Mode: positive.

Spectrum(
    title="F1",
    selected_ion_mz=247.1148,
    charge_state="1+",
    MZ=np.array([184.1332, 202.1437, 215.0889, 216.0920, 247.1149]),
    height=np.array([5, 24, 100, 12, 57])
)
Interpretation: Best ion formula, uncertain: C9H20NaO6+. Eluted at 39 s.
Assigned peaks: 247.1149 C9H20NaO6+ (precursor); 215.0889 C8H16NaO5+ loss of CH4O

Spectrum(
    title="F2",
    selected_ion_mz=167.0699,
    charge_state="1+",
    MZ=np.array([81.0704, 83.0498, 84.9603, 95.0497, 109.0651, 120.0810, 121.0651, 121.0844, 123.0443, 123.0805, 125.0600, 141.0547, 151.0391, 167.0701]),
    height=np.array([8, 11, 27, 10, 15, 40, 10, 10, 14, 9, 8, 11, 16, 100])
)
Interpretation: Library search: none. No formula scored well. Mass differences fit C2H2O to 125.0600, CO2 to 123.0805, CH2O2 to 121.0651, C3H2O3 to 81.0704. Low-mass fragments fit 125.0600 C7H9O2+, 123.0805 C8H11O+, 123.0443 C7H7O2+, 121.0651 C8H9O+, 109.0651 C7H9O+, 95.0497 C6H7O+, 83.0498 C5H7O+, 81.0704 C6H9+. Eluted at 40 s.

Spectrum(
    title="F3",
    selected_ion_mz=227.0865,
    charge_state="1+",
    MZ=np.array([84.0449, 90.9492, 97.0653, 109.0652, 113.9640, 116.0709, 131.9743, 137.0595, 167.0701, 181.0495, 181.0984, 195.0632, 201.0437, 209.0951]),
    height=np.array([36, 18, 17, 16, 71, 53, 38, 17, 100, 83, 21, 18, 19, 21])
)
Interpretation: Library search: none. No formula scored well. Low-mass fragments fit 116.0709 C5H10NO2+, 109.0652 C7H9O+, 97.0653 C6H9O+, 84.0449 C4H6NO+. Often a marker: 84.0449 (glutamate or glutamine fragment); isomers are possible. Eluted at 38 s.

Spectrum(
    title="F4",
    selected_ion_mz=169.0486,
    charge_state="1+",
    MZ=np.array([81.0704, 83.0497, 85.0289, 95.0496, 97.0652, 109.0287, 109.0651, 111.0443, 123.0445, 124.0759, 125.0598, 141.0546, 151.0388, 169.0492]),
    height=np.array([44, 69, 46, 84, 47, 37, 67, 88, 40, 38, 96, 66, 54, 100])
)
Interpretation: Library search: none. No formula scored well. Mass differences fit H2O to 151.0388, CO to 141.0546, CO2 to 125.0598, C2H2O3 to 95.0496. Low-mass fragments fit 125.0598 C7H9O2+, 123.0445 C7H7O2+, 111.0443 C6H7O2+, 109.0651 C7H9O+, 109.0287 C6H5O2+, 97.0652 C6H9O+, 95.0496 C6H7O+, 85.0289 C4H5O2+, 83.0497 C5H7O+, 81.0704 C6H9+. Eluted at 35 s.

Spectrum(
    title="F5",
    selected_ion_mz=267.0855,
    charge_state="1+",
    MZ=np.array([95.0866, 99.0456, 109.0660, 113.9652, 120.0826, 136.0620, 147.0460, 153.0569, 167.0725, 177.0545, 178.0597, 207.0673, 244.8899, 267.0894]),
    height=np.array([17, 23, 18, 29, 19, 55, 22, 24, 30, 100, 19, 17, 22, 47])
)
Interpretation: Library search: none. No formula scored well. Low-mass fragments fit 136.0620 C5H6N5+. Often a marker: 136.0620 (protonated adenine); isomers are possible. Eluted at 35 s.

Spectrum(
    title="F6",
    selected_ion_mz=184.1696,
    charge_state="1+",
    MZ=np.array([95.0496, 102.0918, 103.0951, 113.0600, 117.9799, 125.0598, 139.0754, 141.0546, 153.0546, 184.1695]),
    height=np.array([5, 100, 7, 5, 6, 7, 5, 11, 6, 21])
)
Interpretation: C11H22NO+; most likely C11H21NO as [M+H]+. No structure assigned. Eluted at 35 s.
Assigned peaks: 184.1695 C11H22NO+ (precursor); 102.0918 C5H12NO+ loss of C6H10; 95.0496 C6H7O+ loss of C5H15N

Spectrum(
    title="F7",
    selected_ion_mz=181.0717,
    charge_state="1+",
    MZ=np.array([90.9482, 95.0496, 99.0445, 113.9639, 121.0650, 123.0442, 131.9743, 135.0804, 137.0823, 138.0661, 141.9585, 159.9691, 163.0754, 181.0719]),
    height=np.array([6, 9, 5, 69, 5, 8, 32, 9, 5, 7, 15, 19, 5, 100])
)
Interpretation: Best ion formula, uncertain: C7H9N4O2+. Some main peaks are unassigned, so the spectrum may be mixed. Eluted at 39 s.

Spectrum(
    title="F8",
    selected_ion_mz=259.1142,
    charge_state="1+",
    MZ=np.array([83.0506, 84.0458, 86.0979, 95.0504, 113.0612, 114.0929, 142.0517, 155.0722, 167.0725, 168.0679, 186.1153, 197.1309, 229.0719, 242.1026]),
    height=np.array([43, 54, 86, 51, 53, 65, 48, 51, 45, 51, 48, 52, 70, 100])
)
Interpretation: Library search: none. No formula scored well. Eluted at 37 s.

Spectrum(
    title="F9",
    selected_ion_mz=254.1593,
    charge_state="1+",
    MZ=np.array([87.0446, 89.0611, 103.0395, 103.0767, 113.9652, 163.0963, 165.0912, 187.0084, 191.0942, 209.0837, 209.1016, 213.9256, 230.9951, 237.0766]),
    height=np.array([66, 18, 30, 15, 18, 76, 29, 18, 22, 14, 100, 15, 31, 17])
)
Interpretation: C10H24NO6+; most likely C10H20O6 as [M+NH4]+. No structure assigned. Eluted at 39 s.
Assigned peaks: 209.1016 C8H17O6+ loss of C2H7N; 165.0912 C10H13O2+ loss of H11NO4; 163.0963 C7H15O4+ loss of C3H9NO2; 103.0395 C4H7O3+ loss of C6H17NO3; 87.0446 C4H7O2+ loss of C6H17NO4

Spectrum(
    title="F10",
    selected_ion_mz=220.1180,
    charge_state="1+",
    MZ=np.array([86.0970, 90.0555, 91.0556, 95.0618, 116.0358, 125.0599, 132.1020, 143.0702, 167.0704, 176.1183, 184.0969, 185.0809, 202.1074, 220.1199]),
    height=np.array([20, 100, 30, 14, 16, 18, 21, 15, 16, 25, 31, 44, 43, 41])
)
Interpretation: [M+H]+ of C9H17NO5, probably pantothenic acid, CC(C)(CO)C(O)C(=O)NCCC(=O)O. Eluted at 39 s.
Assigned peaks: 220.1199 C9H18NO5+ (precursor); 202.1074 C9H16NO4+ loss of H2O; 185.0809 C9H13O4+ loss of H2O + NH3; 184.0969 C9H14NO3+ loss of 2 H2O; 167.0704 C9H11O3+ loss of 2 H2O + NH3; 143.0702 C7H11O3+ loss of C2H7NO2; 132.1020 C6H14NO2+ loss of C3H4O3; 125.0599 C7H9O2+ loss of C2H9NO3; 90.0555 C3H8NO2+ loss of C6H10O3; 86.0970 C5H12N+ loss of C4H6O5
Ranked candidates for C9H17NO5 [M+H]+: pantothenic acid, CC(C)(CO)C(O)C(=O)NCCC(=O)O: 0.77; 2-[(2,4-dihydroxy-3,3-dimethylbutanoyl)amino]propanoic acid, CC(NC(=O)C(O)C(C)(C)CO)C(=O)O: 0.06; CC(C)(CO)C(O)C(=O)OCCC(N)=O: 0.04; not listed: 0.13

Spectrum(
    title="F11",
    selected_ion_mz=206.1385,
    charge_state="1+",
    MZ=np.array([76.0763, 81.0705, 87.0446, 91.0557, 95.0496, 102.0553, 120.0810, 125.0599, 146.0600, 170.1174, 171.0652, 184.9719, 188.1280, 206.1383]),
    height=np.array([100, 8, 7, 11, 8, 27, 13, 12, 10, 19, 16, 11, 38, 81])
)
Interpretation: [M+H]+ of C9H19NO4, probably Dexpanthenol, CC(C)(CO)C(O)C(=O)NCCCO. Eluted at 37 s.
Assigned peaks: 206.1383 C9H20NO4+ (precursor); 188.1280 C9H18NO3+ loss of H2O; 170.1174 C9H16NO2+ loss of 2 H2O; 125.0599 C7H9O2+ loss of C2H11NO2; 120.0810 C8H10N+ loss of CH10O4; 102.0553 C4H8NO2+ (piece *C(=O)NCCCO); 95.0496 C6H7O+ loss of C3H13NO3; 87.0446 C4H7O2+ loss of C5H13NO2; 81.0705 C6H9+ loss of C3H11NO4; 76.0763 C3H10NO+ loss of C6H10O3
Ranked candidates for C9H19NO4 [M+H]+: Dexpanthenol, CC(C)(CO)C(O)C(=O)NCCCO: 0.79; not listed: 0.21

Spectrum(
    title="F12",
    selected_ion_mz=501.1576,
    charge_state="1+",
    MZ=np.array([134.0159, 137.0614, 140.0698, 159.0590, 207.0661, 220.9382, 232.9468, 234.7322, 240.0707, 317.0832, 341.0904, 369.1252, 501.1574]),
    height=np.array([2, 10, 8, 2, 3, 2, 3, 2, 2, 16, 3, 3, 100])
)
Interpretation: Ion formula C20H30NaO13+; adduct and structure open. A better scan would help confirm this. Eluted at 39 s.

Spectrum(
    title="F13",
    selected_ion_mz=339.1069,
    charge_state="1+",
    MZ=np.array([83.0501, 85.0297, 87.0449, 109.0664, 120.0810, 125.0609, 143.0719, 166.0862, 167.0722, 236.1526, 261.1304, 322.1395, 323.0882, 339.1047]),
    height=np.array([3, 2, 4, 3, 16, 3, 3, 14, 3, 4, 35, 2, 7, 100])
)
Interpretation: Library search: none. No formula scored well. Low-mass fragments fit 120.0810 C8H10N+, 87.0449 C4H7O2+. Often a marker: 120.0810 (phenylalanine immonium); isomers are possible. Eluted at 35 s.

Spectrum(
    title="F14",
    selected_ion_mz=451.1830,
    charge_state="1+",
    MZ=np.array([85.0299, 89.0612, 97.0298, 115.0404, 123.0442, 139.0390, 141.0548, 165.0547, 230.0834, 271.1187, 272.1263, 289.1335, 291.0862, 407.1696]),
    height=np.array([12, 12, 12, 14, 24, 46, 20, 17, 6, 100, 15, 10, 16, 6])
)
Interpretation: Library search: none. No formula scored well. Mass differences fit C6H12O6 to 271.1187. Low-mass fragments fit 141.0548 C7H9O3+, 123.0442 C7H7O2+. Eluted at 40 s.

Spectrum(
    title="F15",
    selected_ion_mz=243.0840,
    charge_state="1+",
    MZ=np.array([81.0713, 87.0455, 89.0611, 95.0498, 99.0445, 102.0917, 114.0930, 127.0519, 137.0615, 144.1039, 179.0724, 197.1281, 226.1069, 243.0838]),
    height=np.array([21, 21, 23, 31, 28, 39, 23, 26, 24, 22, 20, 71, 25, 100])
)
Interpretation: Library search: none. No formula scored well. Low-mass fragments fit 99.0445 C5H7O2+. Eluted at 36 s.

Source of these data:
Organism or sample type: Homo sapiens
MS platform: Q Exactive
Preparation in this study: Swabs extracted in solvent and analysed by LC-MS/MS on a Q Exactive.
Area: right
Material: skin swab
Data set: MS Group 3 through 3
Repository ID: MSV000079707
